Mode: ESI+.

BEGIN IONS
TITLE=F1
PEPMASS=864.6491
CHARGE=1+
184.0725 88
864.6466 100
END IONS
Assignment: Ion C50H91NO8P+, likely [M+H]+ of C50H90NO8P; structure open. Likely class: Glycerophospholipids.
Peaks:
- m/z 184.0725 C5H15NO4P+
- m/z 864.6466 C50H91NO8P+ precursor

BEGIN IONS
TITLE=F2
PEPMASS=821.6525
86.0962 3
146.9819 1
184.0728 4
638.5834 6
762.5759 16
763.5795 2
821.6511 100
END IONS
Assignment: Probably SM 41:2;O2, C46H91N2O6P, as [M+Na]+.
Peaks:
- m/z 86.0962 C5H12N+
- m/z 146.9819 C2H5NaO4P+
- m/z 762.5759 C43H82NNaO6P+ (C3H9N lost)
- m/z 821.6511 C46H91N2NaO6P+ precursor

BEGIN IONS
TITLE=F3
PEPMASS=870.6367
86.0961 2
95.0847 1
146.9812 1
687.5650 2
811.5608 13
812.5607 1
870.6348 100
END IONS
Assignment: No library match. No formula scored well. Precursor loses C3H9N to 811.5608. By mass alone: 95.0847 C7H11+, 86.0961 C5H12N+. Often a marker: 86.0961 (leucine or isoleucine immonium); isomers are possible.

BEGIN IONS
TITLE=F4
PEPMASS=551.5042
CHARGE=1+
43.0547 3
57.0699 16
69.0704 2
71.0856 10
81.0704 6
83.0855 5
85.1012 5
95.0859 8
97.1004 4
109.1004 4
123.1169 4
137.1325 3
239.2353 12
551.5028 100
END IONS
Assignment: Best ion formula, uncertain: C35H67O4+.
Peaks:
- m/z 43.0547 C3H7+
- m/z 57.0699 C4H9+
- m/z 69.0704 C5H9+
- m/z 71.0856 C5H11+
- m/z 81.0704 C6H9+
- m/z 83.0855 C6H11+
- m/z 85.1012 C6H13+
- m/z 95.0859 C7H11+
- m/z 97.1004 C7H13+
- m/z 109.1004 C8H13+
- m/z 123.1169 C9H15+
- m/z 137.1325 C10H17+
- m/z 239.2353 C16H31O+
- m/z 551.5028 C35H67O4+ precursor

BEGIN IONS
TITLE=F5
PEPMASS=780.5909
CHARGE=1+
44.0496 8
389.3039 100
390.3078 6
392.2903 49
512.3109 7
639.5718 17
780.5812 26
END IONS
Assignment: A weak lead: PE O-40:5, C45H82NO7P, [M+H]+.
Peaks:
- m/z 44.0496 C2H6N+
- m/z 389.3039 C25H41O3+
- m/z 392.2903 C20H43NO4P+
- m/z 512.3109 C27H47NO6P+
- m/z 639.5718 C43H75O3+
- m/z 780.5812 C45H83NO7P+ precursor

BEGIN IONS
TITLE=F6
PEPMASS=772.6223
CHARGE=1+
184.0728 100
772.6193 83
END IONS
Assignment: Ion C44H87NO7P+, likely [M+H]+ of C44H86NO7P; structure open. Likely class: Glycerophospholipids.
Peaks:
- m/z 184.0728 C5H15NO4P+
- m/z 772.6193 C44H87NO7P+ precursor

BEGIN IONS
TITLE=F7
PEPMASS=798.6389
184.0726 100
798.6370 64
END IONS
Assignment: Probably PC O-38:3, C46H88NO7P, as [M+H]+.
Peaks:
- m/z 184.0726 C5H15NO4P+
- m/z 798.6370 C46H89NO7P+ precursor

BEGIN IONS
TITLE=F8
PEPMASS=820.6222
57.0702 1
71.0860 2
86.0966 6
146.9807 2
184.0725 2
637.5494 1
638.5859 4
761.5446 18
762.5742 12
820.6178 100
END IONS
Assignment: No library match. No formula scored well. By mass alone: 86.0966 C5H12N+, 71.0860 C5H11+, 57.0702 C4H9+.

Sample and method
Organism or sample type: Homo sapiens
Instrument: 6545 Q-TOF LC/MS
Study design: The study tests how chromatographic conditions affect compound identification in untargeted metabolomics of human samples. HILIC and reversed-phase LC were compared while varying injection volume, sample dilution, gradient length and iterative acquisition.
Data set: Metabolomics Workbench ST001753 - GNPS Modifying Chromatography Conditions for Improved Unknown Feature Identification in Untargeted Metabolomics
